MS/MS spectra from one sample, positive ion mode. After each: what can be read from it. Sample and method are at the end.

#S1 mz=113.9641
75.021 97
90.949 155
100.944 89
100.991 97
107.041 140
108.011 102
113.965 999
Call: Probably not a sample metabolite as such: iron adduct ion, FeC2H4NO+. This scan alone may not settle the call. Retention time: 3.1 min.

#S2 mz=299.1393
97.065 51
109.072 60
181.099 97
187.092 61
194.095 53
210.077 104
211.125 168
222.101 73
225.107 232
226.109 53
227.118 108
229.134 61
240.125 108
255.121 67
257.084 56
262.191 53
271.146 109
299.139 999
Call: Best ion formula, uncertain: C17H19N2O3+. Retention time: 3.1 min.

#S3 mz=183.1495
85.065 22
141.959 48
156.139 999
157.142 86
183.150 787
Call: Ion C10H19N2O+, likely [M+H]+ of C10H18N2O; structure open. This scan alone may not settle the call. Retention time: 3.2 min.
Assigned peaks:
156.139 = C9H18NO+
183.150 = C10H19N2O+ (precursor)

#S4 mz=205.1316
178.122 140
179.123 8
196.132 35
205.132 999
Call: Composition C10H18N2NaO+; not identified further. This scan alone may not settle the call. Retention time: 3.2 min.

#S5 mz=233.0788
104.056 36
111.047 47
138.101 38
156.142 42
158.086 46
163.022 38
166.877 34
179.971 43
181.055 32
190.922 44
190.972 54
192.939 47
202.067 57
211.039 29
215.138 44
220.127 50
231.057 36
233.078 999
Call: Best ion formula, uncertain: C11H14NaO4+. Another ion of the same compound would help confirm this. Retention time: 3.2 min.

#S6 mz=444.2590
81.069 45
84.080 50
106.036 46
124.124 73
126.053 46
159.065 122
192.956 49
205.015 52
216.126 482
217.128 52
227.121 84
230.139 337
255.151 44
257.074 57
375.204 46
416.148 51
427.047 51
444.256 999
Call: By mass alone: 84.080 C5H10N+, 81.069 C6H9+. Retention time: 3.2 min.

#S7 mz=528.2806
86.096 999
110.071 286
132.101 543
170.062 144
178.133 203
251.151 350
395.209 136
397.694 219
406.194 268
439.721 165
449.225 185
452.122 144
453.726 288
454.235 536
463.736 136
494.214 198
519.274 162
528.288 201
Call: By mass alone: 110.071 C5H8N3+, 86.096 C5H12N+. Retention time: 3.2 min.

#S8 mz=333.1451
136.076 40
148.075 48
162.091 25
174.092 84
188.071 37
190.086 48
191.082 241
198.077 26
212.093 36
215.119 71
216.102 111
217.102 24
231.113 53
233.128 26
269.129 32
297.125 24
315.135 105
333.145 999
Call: Ion C17H21N2O5+, likely [M+H]+ of C17H20N2O5; structure open. Retention time: 3.2 min.
Assigned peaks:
136.076 = C8H10NO+
148.075 = C9H10NO+
162.091 = C10H12NO+
174.092 = C11H12NO+
188.071 = C11H10NO2+
190.086 = C11H12NO2+
191.082 = C10H11N2O2+
212.093 = C10H14NO4+
215.119 = C13H15N2O+
216.102 = C13H14NO2+
231.113 = C13H15N2O2+
233.128 = C13H17N2O2+
269.129 = C16H17N2O2+
315.135 = C17H19N2O4+
333.145 = C17H21N2O5+ (precursor)

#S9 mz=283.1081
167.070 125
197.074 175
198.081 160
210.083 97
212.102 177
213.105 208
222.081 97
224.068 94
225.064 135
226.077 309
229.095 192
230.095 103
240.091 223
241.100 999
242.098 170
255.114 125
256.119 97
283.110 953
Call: Precursor loses CO to 255.114. Retention time: 3.4 min.

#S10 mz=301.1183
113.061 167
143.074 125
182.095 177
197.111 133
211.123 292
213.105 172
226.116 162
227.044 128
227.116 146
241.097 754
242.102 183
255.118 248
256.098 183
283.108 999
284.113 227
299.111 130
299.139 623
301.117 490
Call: Composition C16H17N2O4+; not identified further. Retention time: 3.4 min.

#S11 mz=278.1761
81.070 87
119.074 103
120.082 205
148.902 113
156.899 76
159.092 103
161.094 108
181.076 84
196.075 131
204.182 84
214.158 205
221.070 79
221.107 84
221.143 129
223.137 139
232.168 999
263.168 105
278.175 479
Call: Best ion formula, uncertain: C16H24NO3+. Retention time: 3.4 min.

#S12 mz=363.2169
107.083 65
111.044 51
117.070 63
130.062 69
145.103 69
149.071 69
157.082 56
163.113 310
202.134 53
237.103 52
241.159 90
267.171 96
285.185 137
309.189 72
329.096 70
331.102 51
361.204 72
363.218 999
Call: Best ion formula, uncertain: C21H31O5+. Retention time: 3.4 min.

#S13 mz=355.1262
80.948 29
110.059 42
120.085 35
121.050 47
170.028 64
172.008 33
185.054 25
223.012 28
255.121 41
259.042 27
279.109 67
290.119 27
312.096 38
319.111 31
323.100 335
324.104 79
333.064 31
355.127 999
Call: Best ion formula, uncertain: C17H20N2NaO5+. This scan alone may not settle the call. Retention time: 3.4 min.
Assigned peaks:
110.059 = C6H8NO+
121.050 = C4H9O4+
185.054 = C5H10N2NaO4+
279.109 = C14H17NO5+•
312.096 = C16H17NaO5+•
323.100 = C16H16N2NaO4+
355.127 = C17H20N2NaO5+ (precursor)

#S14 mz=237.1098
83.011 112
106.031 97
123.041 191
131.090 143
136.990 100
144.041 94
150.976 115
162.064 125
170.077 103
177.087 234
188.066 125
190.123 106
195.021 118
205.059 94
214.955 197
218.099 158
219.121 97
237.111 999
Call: Best ion formula, uncertain: C11H18NaO4+. This scan alone may not settle the call. Retention time: 3.5 min.

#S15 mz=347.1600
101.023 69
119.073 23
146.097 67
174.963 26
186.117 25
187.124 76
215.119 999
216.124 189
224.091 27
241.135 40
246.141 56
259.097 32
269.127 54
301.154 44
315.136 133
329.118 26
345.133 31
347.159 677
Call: Ion C18H23N2O5+, likely [M+H]+ of C18H22N2O5; structure open. Retention time: 3.5 min.
Assigned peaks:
101.023 = C4H5O3+
146.097 = C10H12N+
215.119 = C13H15N2O+
241.135 = C15H17N2O+
269.127 = C16H17N2O2+
301.154 = C17H21N2O3+
347.159 = C18H23N2O5+ (precursor)

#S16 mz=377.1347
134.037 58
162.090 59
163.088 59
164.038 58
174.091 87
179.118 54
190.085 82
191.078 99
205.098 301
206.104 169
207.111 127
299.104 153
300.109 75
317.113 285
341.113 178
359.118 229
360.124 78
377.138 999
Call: Precursor loses 2 H2O to 341.113, C2H4O2 to 317.113. Retention time: 3.6 min.

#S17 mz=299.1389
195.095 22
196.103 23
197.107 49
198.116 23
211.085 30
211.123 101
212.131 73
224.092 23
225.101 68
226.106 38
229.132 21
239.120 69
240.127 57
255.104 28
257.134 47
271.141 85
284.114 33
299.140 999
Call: Best ion formula, uncertain: C17H19N2O3+. This scan alone may not settle the call. Retention time: 3.6 min.

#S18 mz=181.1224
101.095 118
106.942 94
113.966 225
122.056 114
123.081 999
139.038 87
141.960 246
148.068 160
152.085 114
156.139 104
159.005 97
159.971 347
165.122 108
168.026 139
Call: Best ion formula, uncertain: C11H17O2+. Retention time: 3.6 min.

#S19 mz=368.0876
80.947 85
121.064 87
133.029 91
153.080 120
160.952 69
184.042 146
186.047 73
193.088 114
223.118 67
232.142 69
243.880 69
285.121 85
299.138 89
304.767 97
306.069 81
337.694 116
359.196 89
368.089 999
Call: [M+H]+ of C16H15F2N3O3S; a weak lead is Pantoprazole sulfide, COc1ccnc(CSc2nc3ccc(OC(F)F)cc3[nH]2)c1OC or something close to it. Retention time: 3.6 min.

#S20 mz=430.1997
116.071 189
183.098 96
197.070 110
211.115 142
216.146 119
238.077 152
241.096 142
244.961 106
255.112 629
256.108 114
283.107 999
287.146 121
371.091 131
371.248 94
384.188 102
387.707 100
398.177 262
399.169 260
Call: By mass alone: 116.071 C5H10NO2+. Retention time: 3.6 min.

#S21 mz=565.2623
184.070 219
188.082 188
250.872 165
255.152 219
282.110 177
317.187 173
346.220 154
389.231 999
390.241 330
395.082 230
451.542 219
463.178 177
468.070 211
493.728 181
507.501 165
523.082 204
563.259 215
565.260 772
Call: Best ion formula, uncertain: C27H42NaO11+. Retention time: 3.6 min.

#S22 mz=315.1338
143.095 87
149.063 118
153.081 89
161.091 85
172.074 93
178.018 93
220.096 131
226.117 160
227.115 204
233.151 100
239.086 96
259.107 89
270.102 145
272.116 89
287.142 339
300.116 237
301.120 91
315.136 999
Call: Precursor loses C6H10O5 to 153.081. By mass alone: 161.091 C6H13N2O3+. Retention time: 3.6 min.

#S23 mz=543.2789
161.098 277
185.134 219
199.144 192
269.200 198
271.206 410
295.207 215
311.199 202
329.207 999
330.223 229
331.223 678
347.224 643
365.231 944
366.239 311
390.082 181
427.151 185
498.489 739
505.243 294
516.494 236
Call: Composition C27H43O11+; not identified further. This scan alone may not settle the call. Some main peaks are unassigned, so the spectrum may be mixed. Retention time: 3.6 min.

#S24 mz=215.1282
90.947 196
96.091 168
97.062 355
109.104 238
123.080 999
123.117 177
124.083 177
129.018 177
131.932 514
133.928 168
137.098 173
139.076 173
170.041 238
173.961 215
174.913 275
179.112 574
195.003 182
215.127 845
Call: Best ion formula, uncertain: C11H19O4+. Some main peaks are unassigned, so the spectrum may be mixed. Retention time: 3.6 min.

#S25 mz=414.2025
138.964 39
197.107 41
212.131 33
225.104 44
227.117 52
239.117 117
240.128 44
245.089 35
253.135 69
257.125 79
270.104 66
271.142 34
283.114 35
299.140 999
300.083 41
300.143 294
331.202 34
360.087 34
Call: Best ion formula, uncertain: C22H28N3O5+. Retention time: 3.7 min.
Assigned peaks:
197.107 = C13H13N2+
227.117 = C14H15N2O+
299.140 = C17H19N2O3+
Ranked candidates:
O=C(O)C1CCCN1C(=O)CCCCCN1C(=O)C2Cc3ccccc3CN2C1=O as [M+H]+ 0.22
O=C(Nc1ccc(Oc2ccc(NC(=O)C3CCCO3)cc2)cc1)C1CCCO1 as [M+NH4]+ 0.05
none of these 0.73

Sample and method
Sample origin: Homo sapiens
Acquired on: maXis 4G
Preparation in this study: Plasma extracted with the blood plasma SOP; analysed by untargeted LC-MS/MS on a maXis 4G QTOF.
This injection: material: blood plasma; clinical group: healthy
Dataset: Nobel twin study blood plasma
Accession: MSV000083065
